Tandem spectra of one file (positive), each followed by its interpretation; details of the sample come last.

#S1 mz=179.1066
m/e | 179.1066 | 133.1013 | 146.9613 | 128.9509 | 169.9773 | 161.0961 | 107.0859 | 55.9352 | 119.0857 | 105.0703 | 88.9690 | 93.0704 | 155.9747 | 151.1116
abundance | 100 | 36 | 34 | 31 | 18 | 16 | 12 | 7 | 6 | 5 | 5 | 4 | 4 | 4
The ion is C11H15O2+. Observed at 4.4 min.

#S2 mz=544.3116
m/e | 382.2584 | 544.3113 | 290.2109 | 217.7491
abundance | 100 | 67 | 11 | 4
annotation | C21H36NO5+ | C27H46NO10+ precursor | - | -
Best ion formula, uncertain: C27H46NO10+. (p = 0.68). Observed at 4.3 min.

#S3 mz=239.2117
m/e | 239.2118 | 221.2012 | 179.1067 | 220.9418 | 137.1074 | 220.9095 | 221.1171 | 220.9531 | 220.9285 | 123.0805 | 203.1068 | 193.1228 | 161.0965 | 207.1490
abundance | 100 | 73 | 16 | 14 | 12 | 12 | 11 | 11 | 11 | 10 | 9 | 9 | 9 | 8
The ion is C14H27N2O+. This scan alone may not settle the call. Observed at 4.3 min.

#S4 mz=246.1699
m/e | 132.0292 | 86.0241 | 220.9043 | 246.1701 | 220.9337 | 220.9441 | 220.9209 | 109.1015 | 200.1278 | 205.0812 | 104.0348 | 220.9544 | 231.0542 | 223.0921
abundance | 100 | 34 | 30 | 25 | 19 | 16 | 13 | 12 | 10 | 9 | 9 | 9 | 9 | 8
annotation | - | - | - | C12H24NO4+ precursor | - | - | - | C8H13+ | C10H18NO3+ | - | - | - | - | -
The ion is C12H24NO4+. This scan alone may not settle the call. (p = 0.98). Observed at 4.3 min.

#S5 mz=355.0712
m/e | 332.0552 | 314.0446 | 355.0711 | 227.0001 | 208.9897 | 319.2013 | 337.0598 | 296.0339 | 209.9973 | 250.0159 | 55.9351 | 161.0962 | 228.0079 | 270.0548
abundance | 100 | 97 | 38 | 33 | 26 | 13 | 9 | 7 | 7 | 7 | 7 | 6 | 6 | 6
Reads as iron adduct ion (FeC14H21NO6+). (p = 0.56). Observed at 4.4 min.

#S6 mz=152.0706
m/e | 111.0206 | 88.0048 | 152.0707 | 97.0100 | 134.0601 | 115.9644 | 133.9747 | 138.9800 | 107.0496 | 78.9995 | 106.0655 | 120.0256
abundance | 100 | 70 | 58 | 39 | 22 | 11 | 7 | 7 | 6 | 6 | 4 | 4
The ion is C8H10NO2+. Some main peaks are unassigned, so the spectrum may be mixed. Observed at 4.3 min.

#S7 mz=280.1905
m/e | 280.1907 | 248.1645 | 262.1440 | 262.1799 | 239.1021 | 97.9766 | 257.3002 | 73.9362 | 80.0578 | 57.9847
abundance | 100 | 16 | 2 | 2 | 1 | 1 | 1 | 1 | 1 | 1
annotation | C16H26NO3+ precursor | C15H22NO2+ | - | C16H24NO2+ | - | - | - | - | - | -
C16H26NO3+; most likely C16H25NO3 as [M+H]+. No structure assigned. (p = 0.73). Observed at 4.4 min.

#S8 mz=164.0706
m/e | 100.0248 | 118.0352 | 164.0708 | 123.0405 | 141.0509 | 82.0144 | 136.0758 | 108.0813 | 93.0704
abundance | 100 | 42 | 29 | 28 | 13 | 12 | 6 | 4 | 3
The ion is C9H10NO2+. This scan alone may not settle the call. Some main peaks are unassigned, so the spectrum may be mixed. Observed at 4.4 min.

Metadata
Source given for the study: environmental samples
Study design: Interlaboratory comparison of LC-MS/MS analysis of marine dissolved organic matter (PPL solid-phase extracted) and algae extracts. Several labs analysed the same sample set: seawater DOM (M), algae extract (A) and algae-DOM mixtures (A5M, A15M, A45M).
Extract: PPL solid-phase extraction
Method: laboratory 8
Material: algae extract
Study: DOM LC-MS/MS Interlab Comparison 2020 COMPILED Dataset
